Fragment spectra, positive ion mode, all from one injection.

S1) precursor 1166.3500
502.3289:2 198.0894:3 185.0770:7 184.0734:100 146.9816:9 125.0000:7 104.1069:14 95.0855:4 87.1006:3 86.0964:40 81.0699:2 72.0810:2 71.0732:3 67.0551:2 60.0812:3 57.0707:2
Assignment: Low-mass fragments fit 104.1069 C5H14NO+, 86.0964 C5H12N+. Formula: undetermined. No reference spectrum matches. Retention time: 7.7 min.

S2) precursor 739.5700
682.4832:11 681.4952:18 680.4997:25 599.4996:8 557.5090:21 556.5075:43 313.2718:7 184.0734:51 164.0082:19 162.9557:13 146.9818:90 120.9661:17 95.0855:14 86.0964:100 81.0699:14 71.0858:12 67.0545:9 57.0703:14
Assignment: Neutral losses: C3H9N to 680.4997. Low-mass fragments fit 95.0855 C7H11+, 86.0964 C5H12N+, 81.0699 C6H9+, 71.0858 C5H11+, 67.0545 C5H7+, 57.0703 C4H9+. Formula: undetermined. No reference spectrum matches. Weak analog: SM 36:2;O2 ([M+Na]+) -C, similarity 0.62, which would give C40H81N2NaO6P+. Retention time: 7.7 min.

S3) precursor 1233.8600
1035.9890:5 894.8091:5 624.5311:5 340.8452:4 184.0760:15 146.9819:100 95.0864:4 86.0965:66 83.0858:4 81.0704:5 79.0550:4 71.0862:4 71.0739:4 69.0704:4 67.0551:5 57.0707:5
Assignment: Low-mass fragments fit 86.0965 C5H12N+, 81.0704 C6H9+, 67.0551 C5H7+, 57.0707 C4H9+. Formula: undetermined. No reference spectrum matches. Retention time: 7.3 min.

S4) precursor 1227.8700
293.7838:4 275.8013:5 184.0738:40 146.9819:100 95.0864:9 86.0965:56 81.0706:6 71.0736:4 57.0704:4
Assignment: Low-mass fragments fit 95.0864 C7H11+, 86.0965 C5H12N+, 81.0706 C6H9+. Formula: undetermined. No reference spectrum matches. Retention time: 7.0 min.

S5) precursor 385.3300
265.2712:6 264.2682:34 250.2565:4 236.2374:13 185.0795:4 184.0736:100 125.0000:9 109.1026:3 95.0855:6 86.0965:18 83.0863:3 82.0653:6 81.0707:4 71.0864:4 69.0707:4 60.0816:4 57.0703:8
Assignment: Low-mass fragments fit 95.0855 C7H11+, 86.0965 C5H12N+, 82.0653 C5H8N+, 57.0703 C4H9+. Formula: undetermined. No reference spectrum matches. Retention time: 5.4 min.

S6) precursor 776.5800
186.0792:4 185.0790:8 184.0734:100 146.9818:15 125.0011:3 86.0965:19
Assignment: Ion C42H83NO9P+, likely [M+H]+ of C42H82NO9P; structure open. Class: Glycerophospholipids. Retention time: 6.9 min.
Annotated peaks: 184.0734 = C5H15NO4P+; 86.0965 = C5H12N+

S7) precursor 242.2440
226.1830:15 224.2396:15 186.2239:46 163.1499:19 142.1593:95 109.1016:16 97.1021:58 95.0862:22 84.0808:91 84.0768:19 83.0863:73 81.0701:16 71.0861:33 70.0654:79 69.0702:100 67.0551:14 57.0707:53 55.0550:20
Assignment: Formula: undetermined. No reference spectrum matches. Retention time: 5.7 min.

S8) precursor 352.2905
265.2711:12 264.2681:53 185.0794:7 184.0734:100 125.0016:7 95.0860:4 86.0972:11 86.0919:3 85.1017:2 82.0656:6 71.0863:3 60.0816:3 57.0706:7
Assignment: Low-mass fragments fit 86.0972 C5H12N+, 82.0656 C5H8N+, 57.0706 C4H9+. Formula: undetermined. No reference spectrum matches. Retention time: 7.2 min.

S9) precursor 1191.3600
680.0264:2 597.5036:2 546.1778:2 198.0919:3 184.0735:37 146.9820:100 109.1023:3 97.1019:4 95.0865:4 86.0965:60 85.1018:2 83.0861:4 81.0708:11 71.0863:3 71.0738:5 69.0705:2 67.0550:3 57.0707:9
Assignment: Low-mass fragments fit 86.0965 C5H12N+, 81.0708 C6H9+, 57.0707 C4H9+. Formula: undetermined. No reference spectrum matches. Retention time: 6.8 min.

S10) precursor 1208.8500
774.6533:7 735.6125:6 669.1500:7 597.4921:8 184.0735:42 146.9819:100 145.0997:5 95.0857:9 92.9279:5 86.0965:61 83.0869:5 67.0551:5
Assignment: Low-mass fragments fit 95.0857 C7H11+, 86.0965 C5H12N+, 67.0551 C5H7+. Formula: undetermined. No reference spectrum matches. Retention time: 7.0 min.

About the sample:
Sample origin: Homo sapiens
Acquired on: Q Exactive
Preparation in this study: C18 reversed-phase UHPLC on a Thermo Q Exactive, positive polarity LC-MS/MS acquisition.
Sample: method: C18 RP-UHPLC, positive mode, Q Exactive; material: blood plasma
Data set: ONR HumanStudy
